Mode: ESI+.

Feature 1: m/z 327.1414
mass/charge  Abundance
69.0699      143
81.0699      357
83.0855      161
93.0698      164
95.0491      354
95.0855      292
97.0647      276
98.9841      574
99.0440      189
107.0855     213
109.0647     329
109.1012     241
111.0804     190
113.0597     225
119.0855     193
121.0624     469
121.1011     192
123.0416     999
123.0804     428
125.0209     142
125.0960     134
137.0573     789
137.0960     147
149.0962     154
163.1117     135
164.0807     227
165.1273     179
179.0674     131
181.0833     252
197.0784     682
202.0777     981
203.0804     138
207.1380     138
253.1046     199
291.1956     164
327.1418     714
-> Ion C14H24NaO7+, likely [M+Na]+ of C14H24O7; structure open. This scan alone may not settle the call. RT = 7.0 min.
Peaks:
327.1418 C14H24NaO7+ precursor
253.1046 C11H18NaO5+
207.1380 C13H19O2+
197.0784 C8H14NaO4+
181.0833 C8H14NaO3+
179.0674 C8H12NaO3+
165.1273 C11H17O+
163.1117 C11H15O+
149.0962 C10H13O+
137.0573 C6H10NaO2+
125.0209 C4H6NaO3+
123.0416 C5H8NaO2+
121.0624 C6H10NaO+
119.0855 C9H11+
113.0597 C6H9O2+
111.0804 C7H11O+
109.1012 C8H13+
109.0647 C7H9O+
107.0855 C8H11+
99.0440 C5H7O2+
97.0647 C6H9O+
95.0855 C7H11+
95.0491 C6H7O+
93.0698 C7H9+
83.0855 C6H11+
81.0699 C6H9+
69.0699 C5H9+

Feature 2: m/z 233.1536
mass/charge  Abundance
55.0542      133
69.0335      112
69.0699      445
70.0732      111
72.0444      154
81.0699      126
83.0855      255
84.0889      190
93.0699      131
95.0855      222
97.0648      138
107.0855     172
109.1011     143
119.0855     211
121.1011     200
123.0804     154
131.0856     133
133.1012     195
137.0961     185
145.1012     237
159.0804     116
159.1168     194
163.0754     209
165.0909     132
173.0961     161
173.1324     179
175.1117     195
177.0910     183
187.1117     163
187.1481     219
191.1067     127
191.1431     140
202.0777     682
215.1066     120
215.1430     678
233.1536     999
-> Composition C15H21O2+; not identified further. RT = 7.0 min.
Peaks:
233.1536 C15H21O2+ precursor
215.1430 C15H19O+
191.1431 C13H19O+
191.1067 C12H15O2+
187.1481 C14H19+
187.1117 C13H15O+
177.0910 C11H13O2+
175.1117 C12H15O+
173.1324 C13H17+
173.0961 C12H13O+
165.0909 C10H13O2+
163.0754 C10H11O2+
159.1168 C12H15+
159.0804 C11H11O+
145.1012 C11H13+
133.1012 C10H13+
131.0856 C10H11+
119.0855 C9H11+
109.1011 C8H13+
107.0855 C8H11+
97.0648 C6H9O+
95.0855 C7H11+
93.0699 C7H9+
83.0855 C6H11+
81.0699 C6H9+
69.0699 C5H9+
69.0335 C4H5O+
55.0542 C4H7+

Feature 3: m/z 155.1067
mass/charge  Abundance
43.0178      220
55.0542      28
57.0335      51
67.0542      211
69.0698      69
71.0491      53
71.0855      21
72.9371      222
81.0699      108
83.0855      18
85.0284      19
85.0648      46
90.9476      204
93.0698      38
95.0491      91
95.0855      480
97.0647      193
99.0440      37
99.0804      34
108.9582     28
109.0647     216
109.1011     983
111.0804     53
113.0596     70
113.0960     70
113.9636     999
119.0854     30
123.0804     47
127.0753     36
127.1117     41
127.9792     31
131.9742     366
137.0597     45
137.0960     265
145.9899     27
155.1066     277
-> Ion C9H15O2+, likely [M+H]+ of C9H14O2; structure open. RT = 6.9 min.
Chance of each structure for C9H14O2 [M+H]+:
10% 4-Oxo-2-nonenal, CCCCCC(=O)C=CC=O
10% 5-pentyl-3H-furan-2-one, CCCCCC1=CCC(=O)O1
3% 2-propan-2-ylcyclohexane-1,4-dione, CC(C)C1CC(=O)CCC1=O
77% something else
Peaks:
155.1066 C9H15O2+ precursor
127.1117 C8H15O+
113.0960 C7H13O+
113.0596 C6H9O2+
111.0804 C7H11O+
109.1011 C8H13+
109.0647 C7H9O+
97.0647 C6H9O+
95.0855 C7H11+
95.0491 C6H7O+
85.0648 C5H9O+
81.0699 C6H9+
71.0491 C4H7O+
69.0698 C5H9+
67.0542 C5H7+
57.0335 C3H5O+
43.0178 C2H3O+

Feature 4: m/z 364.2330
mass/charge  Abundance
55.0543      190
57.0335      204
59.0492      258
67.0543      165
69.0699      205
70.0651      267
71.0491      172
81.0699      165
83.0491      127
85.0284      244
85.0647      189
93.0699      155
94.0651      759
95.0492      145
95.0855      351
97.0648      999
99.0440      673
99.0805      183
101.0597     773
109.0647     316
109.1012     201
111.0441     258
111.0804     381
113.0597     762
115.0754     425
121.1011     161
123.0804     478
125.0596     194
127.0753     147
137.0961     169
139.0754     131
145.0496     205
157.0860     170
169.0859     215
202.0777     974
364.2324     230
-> Best ion formula, uncertain: C17H34NO7+. RT = 7.0 min.
Peaks:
364.2324 C17H34NO7+ precursor
169.0859 C9H13O3+
157.0860 C8H13O3+
145.0496 C6H9O4+
139.0754 C8H11O2+
127.0753 C7H11O2+
125.0596 C7H9O2+
115.0754 C6H11O2+
113.0597 C6H9O2+
111.0804 C7H11O+
111.0441 C6H7O2+
109.1012 C8H13+
109.0647 C7H9O+
101.0597 C5H9O2+
99.0805 C6H11O+
99.0440 C5H7O2+
97.0648 C6H9O+
95.0855 C7H11+
95.0492 C6H7O+
93.0699 C7H9+
85.0647 C5H9O+
85.0284 C4H5O2+
83.0491 C5H7O+
81.0699 C6H9+
71.0491 C4H7O+
69.0699 C5H9+
67.0543 C5H7+
59.0492 C3H7O+
57.0335 C3H5O+
55.0543 C4H7+

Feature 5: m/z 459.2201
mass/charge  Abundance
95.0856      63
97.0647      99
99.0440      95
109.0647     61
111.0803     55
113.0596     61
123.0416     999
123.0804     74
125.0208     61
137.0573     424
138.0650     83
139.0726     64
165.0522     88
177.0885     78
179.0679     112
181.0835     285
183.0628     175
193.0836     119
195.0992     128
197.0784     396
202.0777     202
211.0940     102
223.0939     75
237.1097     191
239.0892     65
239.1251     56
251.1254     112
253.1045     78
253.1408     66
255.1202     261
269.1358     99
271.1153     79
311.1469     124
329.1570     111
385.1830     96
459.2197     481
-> Probably not a sample metabolite as such: magnesium adduct ion, MgC16H38N3O8Cl+. RT = 7.1 min

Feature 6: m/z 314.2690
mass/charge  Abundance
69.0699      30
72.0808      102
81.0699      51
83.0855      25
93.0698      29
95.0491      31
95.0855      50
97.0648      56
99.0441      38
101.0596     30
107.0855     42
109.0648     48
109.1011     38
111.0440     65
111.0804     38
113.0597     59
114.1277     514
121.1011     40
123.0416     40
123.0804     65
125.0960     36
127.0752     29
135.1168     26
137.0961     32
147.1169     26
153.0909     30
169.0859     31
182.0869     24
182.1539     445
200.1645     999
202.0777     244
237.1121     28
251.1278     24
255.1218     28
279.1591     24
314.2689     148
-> Best ion formula, uncertain: C18H36NO3+. RT = 6.9 min.
Peaks:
314.2689 C18H36NO3+ precursor
200.1645 C11H22NO2+
182.1539 C11H20NO+
114.1277 C7H16N+
113.0597 C6H9O2+
111.0440 C6H7O2+
109.0648 C7H9O+
107.0855 C8H11+
97.0648 C6H9O+
95.0855 C7H11+
81.0699 C6H9+
72.0808 C4H10N+

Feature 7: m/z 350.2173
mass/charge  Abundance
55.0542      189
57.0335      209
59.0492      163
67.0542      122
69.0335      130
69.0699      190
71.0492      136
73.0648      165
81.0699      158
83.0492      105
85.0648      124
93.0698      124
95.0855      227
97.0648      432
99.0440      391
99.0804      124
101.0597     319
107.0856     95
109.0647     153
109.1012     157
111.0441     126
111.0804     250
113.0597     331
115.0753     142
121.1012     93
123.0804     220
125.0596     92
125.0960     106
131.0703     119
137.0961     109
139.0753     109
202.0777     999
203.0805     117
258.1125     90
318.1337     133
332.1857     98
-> Ion C16H32NO7+, likely [M+NH4]+ of C16H28O7; structure open. RT = 7.0 min.
Peaks:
139.0753 C8H11O2+
131.0703 C6H11O3+
125.0596 C7H9O2+
115.0753 C6H11O2+
113.0597 C6H9O2+
111.0804 C7H11O+
111.0441 C6H7O2+
109.1012 C8H13+
109.0647 C7H9O+
107.0856 C8H11+
101.0597 C5H9O2+
99.0804 C6H11O+
99.0440 C5H7O2+
97.0648 C6H9O+
95.0855 C7H11+
93.0698 C7H9+
85.0648 C5H9O+
83.0492 C5H7O+
81.0699 C6H9+
73.0648 C4H9O+
71.0492 C4H7O+
69.0699 C5H9+
69.0335 C4H5O+
67.0542 C5H7+
59.0492 C3H7O+
57.0335 C3H5O+
55.0542 C4H7+

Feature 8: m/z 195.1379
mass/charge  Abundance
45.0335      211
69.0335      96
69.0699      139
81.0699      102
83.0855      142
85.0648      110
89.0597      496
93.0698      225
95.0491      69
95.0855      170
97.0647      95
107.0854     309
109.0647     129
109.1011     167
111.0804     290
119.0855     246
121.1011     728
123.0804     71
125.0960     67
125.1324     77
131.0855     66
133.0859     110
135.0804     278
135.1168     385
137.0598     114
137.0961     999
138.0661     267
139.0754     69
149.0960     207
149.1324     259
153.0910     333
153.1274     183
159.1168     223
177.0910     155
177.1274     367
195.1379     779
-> Ion C12H19O2+, likely [M+H]+ of C12H18O2; structure open. RT = 7.0 min.
Peaks:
195.1379 C12H19O2+ precursor
177.1274 C12H17O+
159.1168 C12H15+
153.1274 C10H17O+
153.0910 C9H13O2+
149.1324 C11H17+
149.0960 C10H13O+
139.0754 C8H11O2+
137.0598 C8H9O2+
135.1168 C10H15+
135.0804 C9H11O+
131.0855 C10H11+
125.1324 C9H17+
119.0855 C9H11+
111.0804 C7H11O+
109.1011 C8H13+
109.0647 C7H9O+
107.0854 C8H11+
97.0647 C6H9O+
95.0855 C7H11+
95.0491 C6H7O+
93.0698 C7H9+
85.0648 C5H9O+
83.0855 C6H11+
81.0699 C6H9+
69.0699 C5H9+
69.0335 C4H5O+
45.0335 C2H5O+

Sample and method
Source given for the study: environmental samples
Preparation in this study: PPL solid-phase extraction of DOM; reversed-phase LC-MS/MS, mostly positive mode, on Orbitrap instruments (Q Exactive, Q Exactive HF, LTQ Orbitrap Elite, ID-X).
Method: laboratory 19
Material: algae extract
Extract: PPL solid-phase extraction
Title: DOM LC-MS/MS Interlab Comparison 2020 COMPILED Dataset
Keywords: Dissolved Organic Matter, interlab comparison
